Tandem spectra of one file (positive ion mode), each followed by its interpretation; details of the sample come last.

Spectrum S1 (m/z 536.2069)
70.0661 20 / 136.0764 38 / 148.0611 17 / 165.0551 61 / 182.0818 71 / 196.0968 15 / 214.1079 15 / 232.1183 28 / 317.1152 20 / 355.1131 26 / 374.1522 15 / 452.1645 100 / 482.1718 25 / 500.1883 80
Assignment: Neutral losses: 2 H2O to 500.1883. Fragments with one fitting formula: 148.0611 C5H10NO4+, 136.0764 C8H10NO+. Often a marker: 136.0764 (tyrosine immonium); isomers are possible. tR 3.7 min.

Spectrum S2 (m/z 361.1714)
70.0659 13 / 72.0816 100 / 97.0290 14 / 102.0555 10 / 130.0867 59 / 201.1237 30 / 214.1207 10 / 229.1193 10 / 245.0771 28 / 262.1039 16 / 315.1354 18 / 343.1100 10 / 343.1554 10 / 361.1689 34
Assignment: Ion formula probably C14H25N4O7+. The call may need more than this one scan. Estimated probability 0.65. tR 3.7 min.
Annotated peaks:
262.1039: C9H16N3O6+ (loss of C5H9NO)
245.0771: C9H13N2O6+ (loss of C5H12N2O)
229.1193: C10H17N2O4+ (loss of C4H8N2O3)
201.1237: C9H17N2O3+ (loss of C5H8N2O4)
130.0867: C6H12NO2+
102.0555: C4H8NO2+
97.0290: C5H5O2+
72.0816: C4H10N+
70.0659: C4H8N+

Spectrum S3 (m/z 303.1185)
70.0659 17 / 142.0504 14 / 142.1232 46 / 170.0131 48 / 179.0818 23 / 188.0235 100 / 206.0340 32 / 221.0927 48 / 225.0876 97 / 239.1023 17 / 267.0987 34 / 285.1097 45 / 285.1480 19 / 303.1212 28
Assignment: Ion C12H19N2O7+, likely [M+H]+ of C12H18N2O7; structure open. Estimated probability 0.78. tR 3.7 min.
Annotated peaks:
303.1212: precursor
285.1097: C12H17N2O6+ (loss of H2O)
267.0987: C12H15N2O5+ (loss of 2 H2O)
225.0876: C10H13N2O4+ (loss of C2H6O3)
221.0927: C11H13N2O3+ (loss of CH6O4)
206.0340: C9H6N2O4+•
179.0818: C9H11N2O2+ (loss of C3H8O5)
142.1232: C8H16NO+ (loss of C4H3NO6)
142.0504: C6H8NO3+ (loss of C6H11NO4)
70.0659: C4H8N+

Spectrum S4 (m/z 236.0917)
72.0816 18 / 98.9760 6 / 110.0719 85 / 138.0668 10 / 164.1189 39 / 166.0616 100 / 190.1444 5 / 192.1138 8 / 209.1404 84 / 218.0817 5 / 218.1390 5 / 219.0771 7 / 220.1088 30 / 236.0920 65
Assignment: Ion formula probably C12H14NO4+. Another ion of the same compound would help confirm this. tR 3.7 min.

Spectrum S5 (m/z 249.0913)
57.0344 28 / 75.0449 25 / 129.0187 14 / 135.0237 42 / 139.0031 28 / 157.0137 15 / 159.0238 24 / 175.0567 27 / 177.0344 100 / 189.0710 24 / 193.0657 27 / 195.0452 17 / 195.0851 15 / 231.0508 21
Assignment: Formula candidates: C17H13O2+ (52% of fragment height). Assuming C17H13O2+: fragments: 195.0452 C13H7O2+, 193.0657 C14H9O+, 189.0710 C15H9+, 57.0344 C3H5O+. Neutral losses: C2H4O2 to 189.0710. tR 3.8 min.

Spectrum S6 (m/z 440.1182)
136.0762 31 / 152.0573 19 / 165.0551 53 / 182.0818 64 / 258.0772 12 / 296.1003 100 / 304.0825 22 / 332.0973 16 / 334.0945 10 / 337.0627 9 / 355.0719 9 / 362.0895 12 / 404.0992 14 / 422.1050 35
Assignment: Formula candidates: C20H26NO6S2+ (87% of fragment height). Neutral losses: 2 H2O to 404.0992. Fragments with one fitting formula: 136.0762 C8H10NO+. Often a marker: 136.0762 (tyrosine immonium); isomers are possible. tR 3.8 min.

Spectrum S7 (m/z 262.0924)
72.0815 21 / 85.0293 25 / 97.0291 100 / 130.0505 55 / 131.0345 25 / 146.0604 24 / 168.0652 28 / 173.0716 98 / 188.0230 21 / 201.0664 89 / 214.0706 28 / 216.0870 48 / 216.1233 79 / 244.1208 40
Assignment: Ion formula probably C10H16NO7+. The call may need more than this one scan. Estimated probability 0.62. tR 3.7 min.
Annotated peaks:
216.0870: C9H14NO5+ (loss of CH2O2)
146.0604: C9H8NO+ (loss of CH8O6)
131.0345: C5H7O4+ (loss of C5H9NO3)
130.0505: C5H8NO3+ (loss of C5H8O4)
97.0291: C5H5O2+ (loss of C5H11NO5)
85.0293: C4H5O2+ (loss of C6H11NO5)
72.0815: C4H10N+ (loss of C6H6O7)

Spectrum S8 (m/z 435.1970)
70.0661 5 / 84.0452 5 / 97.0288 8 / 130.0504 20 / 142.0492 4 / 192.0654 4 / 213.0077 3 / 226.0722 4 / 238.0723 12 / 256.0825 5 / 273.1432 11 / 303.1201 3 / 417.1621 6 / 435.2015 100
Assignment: Fragments with one fitting formula: 130.0504 C5H8NO3+, 97.0288 C5H5O2+, 84.0452 C4H6NO+. Often a marker: 84.0452 (glutamate or glutamine fragment); isomers are possible. tR 3.7 min.

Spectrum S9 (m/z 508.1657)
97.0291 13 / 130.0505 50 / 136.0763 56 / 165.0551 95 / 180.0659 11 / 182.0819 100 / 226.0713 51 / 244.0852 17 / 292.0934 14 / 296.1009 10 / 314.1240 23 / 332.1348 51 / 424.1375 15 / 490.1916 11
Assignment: Ion formula probably C20H30NO14+. Estimated probability 0.51. tR 3.7 min.
Annotated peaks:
332.1348: C14H22NO8+ (loss of C6H8O6)
314.1240: C14H20NO7+ (loss of C6H10O7)
226.0713: C10H12NO5+
182.0819: C9H12NO3+
180.0659: C9H10NO3+
165.0551: C9H9O3+
136.0763: C8H10NO+
130.0505: C5H8NO3+
97.0291: C5H5O2+

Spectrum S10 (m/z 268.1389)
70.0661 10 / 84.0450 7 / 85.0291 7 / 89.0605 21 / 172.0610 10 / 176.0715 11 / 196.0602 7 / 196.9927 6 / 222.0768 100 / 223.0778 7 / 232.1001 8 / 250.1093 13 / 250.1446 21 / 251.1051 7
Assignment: Ion formula probably C10H22NO7+. tR 3.7 min.

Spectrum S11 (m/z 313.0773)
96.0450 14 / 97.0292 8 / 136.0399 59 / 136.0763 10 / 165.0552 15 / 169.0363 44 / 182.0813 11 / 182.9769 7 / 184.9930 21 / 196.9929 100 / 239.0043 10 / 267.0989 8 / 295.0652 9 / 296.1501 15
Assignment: Fragments with one fitting formula: 97.0292 C5H5O2+, 96.0450 C5H6NO+. tR 3.7 min.

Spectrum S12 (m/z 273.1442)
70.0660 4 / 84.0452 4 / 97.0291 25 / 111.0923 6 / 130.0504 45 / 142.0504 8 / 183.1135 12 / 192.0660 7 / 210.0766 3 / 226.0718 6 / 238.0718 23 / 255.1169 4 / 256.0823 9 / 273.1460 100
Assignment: Ion formula probably C12H21N2O5+. Another ion of the same compound would help confirm this. Estimated probability 0.88. tR 3.7 min.
Annotated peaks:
273.1460: precursor
210.0766: C10H12NO4+ (loss of C2H9NO)
192.0660: C10H10NO3+ (loss of C2H11NO2)
183.1135: C9H15N2O2+ (loss of C3H6O3)
142.0504: C6H8NO3+ (loss of C6H13NO2)
130.0504: C5H8NO3+ (loss of C7H13NO2)
111.0923: C6H11N2+ (loss of C6H10O5)
97.0291: C5H5O2+ (loss of C7H16N2O3)
84.0452: C4H6NO+ (loss of C8H15NO4)
70.0660: C4H8N+

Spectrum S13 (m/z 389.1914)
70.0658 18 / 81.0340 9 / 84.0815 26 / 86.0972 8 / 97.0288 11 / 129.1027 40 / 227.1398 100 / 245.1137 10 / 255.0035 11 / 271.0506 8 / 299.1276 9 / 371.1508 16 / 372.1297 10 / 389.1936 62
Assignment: Formula candidates: C17H29N2O8+ (71% of fragment height). Neutral losses: C6H10O5 to 227.1398. Fragments with one fitting formula: 129.1027 C6H13N2O+, 97.0288 C5H5O2+, 86.0972 C5H12N+, 84.0815 C5H10N+, 81.0340 C5H5O+, 70.0658 C4H8N+. Often a marker: 84.0815 (lysine or pipecolate immonium), 70.0658 (proline immonium); isomers are possible. tR 3.8 min.

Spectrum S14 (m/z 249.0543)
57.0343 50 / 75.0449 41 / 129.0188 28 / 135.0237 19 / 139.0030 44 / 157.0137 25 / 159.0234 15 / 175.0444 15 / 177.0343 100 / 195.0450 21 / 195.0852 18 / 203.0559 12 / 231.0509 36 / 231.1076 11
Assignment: Fragments with one fitting formula: 129.0188 C5H5O4+, 75.0449 C3H7O2+, 57.0343 C3H5O+. tR 3.7 min.

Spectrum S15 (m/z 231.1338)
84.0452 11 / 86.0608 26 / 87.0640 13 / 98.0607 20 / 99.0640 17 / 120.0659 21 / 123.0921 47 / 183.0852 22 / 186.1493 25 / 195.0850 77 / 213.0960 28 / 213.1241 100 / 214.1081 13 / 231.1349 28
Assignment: Ion formula probably C10H19N2O4+. Possibly formed in the source. Estimated probability 0.58. tR 3.7 min.
Annotated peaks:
231.1349: precursor
214.1081: C10H16NO4+ (loss of NH3)
213.1241: C10H17N2O3+ (loss of H2O)
123.0921: C7H11N2+ (loss of C3H8O4)
120.0659: C4H10NO3+ (loss of C6H9NO)
98.0607: C5H8NO+ (loss of C5H11NO3)
86.0608: C4H8NO+ (loss of C6H11NO3)
84.0452: C4H6NO+ (loss of C6H13NO3)

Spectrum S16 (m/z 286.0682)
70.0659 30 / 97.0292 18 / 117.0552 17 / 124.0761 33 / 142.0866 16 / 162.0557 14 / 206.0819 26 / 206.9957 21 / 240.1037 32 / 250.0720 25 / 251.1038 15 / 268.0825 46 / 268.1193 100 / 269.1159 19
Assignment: Fragments with one fitting formula: 142.0866 C7H12NO2+, 124.0761 C7H10NO+, 117.0552 C5H9O3+, 97.0292 C5H5O2+, 70.0659 C4H8N+. Often a marker: 70.0659 (proline immonium); isomers are possible. tR 3.7 min.

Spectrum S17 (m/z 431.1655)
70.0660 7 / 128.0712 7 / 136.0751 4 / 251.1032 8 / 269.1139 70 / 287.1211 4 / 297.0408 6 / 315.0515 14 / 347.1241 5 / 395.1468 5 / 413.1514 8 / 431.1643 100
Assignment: Neutral losses: C6H10O5 to 269.1139, C6H12O6 to 251.1032. Fragments with one fitting formula: 128.0712 C6H10NO2+, 70.0660 C4H8N+. tR 3.8 min.

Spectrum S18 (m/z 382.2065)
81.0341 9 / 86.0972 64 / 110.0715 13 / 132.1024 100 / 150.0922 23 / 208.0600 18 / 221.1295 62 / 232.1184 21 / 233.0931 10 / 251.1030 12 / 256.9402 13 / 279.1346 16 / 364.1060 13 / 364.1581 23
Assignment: Fragments with one fitting formula: 150.0922 C9H12NO+, 132.1024 C6H14NO2+, 110.0715 C5H8N3+, 86.0972 C5H12N+, 81.0341 C5H5O+. Often a marker: 86.0972 (leucine or isoleucine immonium); isomers are possible. tR 3.7 min.

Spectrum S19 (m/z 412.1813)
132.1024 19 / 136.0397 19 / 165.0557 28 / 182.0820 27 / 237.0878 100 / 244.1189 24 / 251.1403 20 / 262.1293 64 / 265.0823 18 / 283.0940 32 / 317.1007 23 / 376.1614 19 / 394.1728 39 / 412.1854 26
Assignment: Neutral losses: H2O to 394.1728, 2 H2O to 376.1614. Fragments with one fitting formula: 132.1024 C6H14NO2+. tR 3.7 min.

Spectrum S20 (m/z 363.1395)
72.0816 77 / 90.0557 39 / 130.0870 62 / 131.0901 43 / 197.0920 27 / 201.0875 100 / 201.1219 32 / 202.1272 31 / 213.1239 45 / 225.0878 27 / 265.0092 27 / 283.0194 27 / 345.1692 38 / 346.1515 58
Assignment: Ion formula probably C14H23N2O9+. Estimated probability 0.72. tR 3.8 min.
Annotated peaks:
225.0878: C10H13N2O4+ (loss of C4H10O5)
213.1239: C10H17N2O3+ (loss of C4H6O6)
201.0875: C8H13N2O4+ (loss of C6H10O5)
197.0920: C9H13N2O3+ (loss of C5H10O6)
130.0870: C6H12NO2+
90.0557: C3H8NO2+
72.0816: C4H10N+

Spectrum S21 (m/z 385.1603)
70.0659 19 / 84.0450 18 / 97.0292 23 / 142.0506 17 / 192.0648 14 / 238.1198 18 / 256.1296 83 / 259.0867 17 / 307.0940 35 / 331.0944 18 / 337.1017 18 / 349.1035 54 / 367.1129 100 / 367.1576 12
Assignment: Fragments with one fitting formula: 142.0506 C6H8NO3+, 97.0292 C5H5O2+, 84.0450 C4H6NO+, 70.0659 C4H8N+. Often a marker: 84.0450 (glutamate or glutamine fragment), 70.0659 (proline immonium); isomers are possible. tR 3.8 min.

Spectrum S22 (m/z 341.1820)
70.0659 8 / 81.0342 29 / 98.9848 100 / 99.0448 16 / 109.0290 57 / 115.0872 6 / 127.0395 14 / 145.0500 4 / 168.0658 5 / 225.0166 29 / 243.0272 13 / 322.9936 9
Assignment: Fragments with one fitting formula: 127.0395 C6H7O3+, 115.0872 C5H11N2O+, 109.0290 C6H5O2+, 99.0448 C5H7O2+, 81.0342 C5H5O+, 70.0659 C4H8N+. tR 3.7 min.

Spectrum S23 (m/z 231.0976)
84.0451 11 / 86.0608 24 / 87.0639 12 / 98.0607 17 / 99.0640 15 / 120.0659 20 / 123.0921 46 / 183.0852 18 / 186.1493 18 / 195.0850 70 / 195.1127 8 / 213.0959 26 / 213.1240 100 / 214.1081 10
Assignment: Fragments with one fitting formula: 123.0921 C7H11N2+, 120.0659 C4H10NO3+, 98.0607 C5H8NO+, 86.0608 C4H8NO+, 84.0451 C4H6NO+. tR 3.7 min.

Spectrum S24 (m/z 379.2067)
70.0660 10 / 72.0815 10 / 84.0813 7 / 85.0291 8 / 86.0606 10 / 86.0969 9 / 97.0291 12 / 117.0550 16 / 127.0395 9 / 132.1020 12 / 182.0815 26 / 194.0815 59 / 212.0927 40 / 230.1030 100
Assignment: Formula candidates: C16H31N2O8+ (79% of fragment height). Fragments with one fitting formula: 127.0395 C6H7O3+, 117.0550 C5H9O3+, 97.0291 C5H5O2+, 86.0969 C5H12N+, 86.0606 C4H8NO+, 85.0291 C4H5O2+, 84.0813 C5H10N+, 72.0815 C4H10N+, 70.0660 C4H8N+. tR 3.7 min.

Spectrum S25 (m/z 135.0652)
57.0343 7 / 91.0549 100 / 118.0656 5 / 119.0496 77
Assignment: Ion formula probably C5H11O4+. Another ion of the same compound would help confirm this. Some main peaks are unassigned, so the spectrum may be mixed. tR 3.7 min.

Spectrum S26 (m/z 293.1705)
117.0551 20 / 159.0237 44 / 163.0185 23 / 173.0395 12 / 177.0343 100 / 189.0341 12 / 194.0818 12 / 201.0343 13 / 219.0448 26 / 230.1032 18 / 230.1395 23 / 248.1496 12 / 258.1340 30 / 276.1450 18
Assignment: Ion C12H25N2O6+, likely [M+NH4]+ of C12H21NO6; structure open. Some main peaks are unassigned, so the spectrum may be mixed. tR 3.7 min.

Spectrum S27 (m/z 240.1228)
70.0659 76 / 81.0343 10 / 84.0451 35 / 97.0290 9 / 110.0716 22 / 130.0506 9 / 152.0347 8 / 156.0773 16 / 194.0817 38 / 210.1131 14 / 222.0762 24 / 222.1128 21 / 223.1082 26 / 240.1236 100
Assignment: [M+H]+ of C12H17NO4; a weak lead is 3-(4-hydroxyphenyl)-2-(2-hydroxypropylamino)propanoic acid, CC(O)CNC(Cc1ccc(O)cc1)C(=O)O or something close to it. Class: Carboxylic acids and derivatives. This scan alone may not settle the call. Estimated probability 0.65. tR 3.7 min.
Annotated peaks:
240.1236: precursor
222.1128: C12H16NO3+ (loss of H2O)
210.1131: C11H16NO3+ (loss of CH2O)
194.0817: C10H12NO3+ (loss of C2H6O)
152.0347: C7H6NO3+ (loss of C5H12O)
130.0506: C5H8NO3+ (loss of C7H10O)
97.0290: C5H5O2+ (loss of C7H13NO2)
84.0451: C4H6NO+ (loss of C8H12O3)
81.0343: C5H5O+ (loss of C7H13NO3)
70.0659: C4H8N+ (loss of C8H10O4)
Possible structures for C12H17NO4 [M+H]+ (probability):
24% 3-(4-hydroxyphenyl)-2-(2-hydroxypropylamino)propanoic acid, CC(O)CNC(Cc1ccc(O)cc1)C(=O)O
19% CC(CO)NC(Cc1ccc(O)cc1)C(=O)O
5% 3-(4-hydroxyphenyl)-2-(3-hydroxypropylamino)propanoic acid, O=C(O)C(Cc1ccc(O)cc1)NCCCO
52% other

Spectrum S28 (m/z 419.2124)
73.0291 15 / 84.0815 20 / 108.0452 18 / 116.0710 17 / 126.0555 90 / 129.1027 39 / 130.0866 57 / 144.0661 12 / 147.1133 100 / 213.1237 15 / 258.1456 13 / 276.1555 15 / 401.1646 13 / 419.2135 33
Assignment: Ion C17H31N4O8+, likely [M+H]+ of C17H30N4O8; structure open. Estimated probability 0.83. tR 3.7 min.
Annotated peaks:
419.2135: precursor
258.1456: C11H20N3O4+ (loss of C6H11NO4)
213.1237: C10H17N2O3+
147.1133: C6H15N2O2+
144.0661: C6H10NO3+
130.0866: C6H12NO2+
129.1027: C6H13N2O+
126.0555: C6H8NO2+
116.0710: C5H10NO2+
108.0452: C6H6NO+
84.0815: C5H10N+
73.0291: C3H5O2+

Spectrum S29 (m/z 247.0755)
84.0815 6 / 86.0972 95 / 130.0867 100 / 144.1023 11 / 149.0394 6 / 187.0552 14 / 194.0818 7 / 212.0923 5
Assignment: Neutral losses: C2H4O2 to 187.0552. Fragments with one fitting formula: 144.1023 C7H14NO2+, 130.0867 C6H12NO2+, 86.0972 C5H12N+, 84.0815 C5H10N+. Often a marker: 86.0972 (leucine or isoleucine immonium); isomers are possible. tR 3.7 min.

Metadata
Source given for the study: cereal vinegar sediment (food)
Instrument: Q Exactive HF-X
Preparation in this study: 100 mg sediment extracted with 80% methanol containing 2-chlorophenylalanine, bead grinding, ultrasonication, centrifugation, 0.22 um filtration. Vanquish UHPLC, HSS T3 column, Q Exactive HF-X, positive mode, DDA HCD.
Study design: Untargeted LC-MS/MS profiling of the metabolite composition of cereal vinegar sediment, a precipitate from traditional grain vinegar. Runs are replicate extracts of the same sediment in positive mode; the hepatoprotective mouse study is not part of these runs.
Sample: material: cereal vinegar sediment; method: positive mode, HSS T3, Q Exactive HF-X; extract: 80% methanol
Title: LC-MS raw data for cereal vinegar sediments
Tags: cereal vinegar sediment, LC-MS
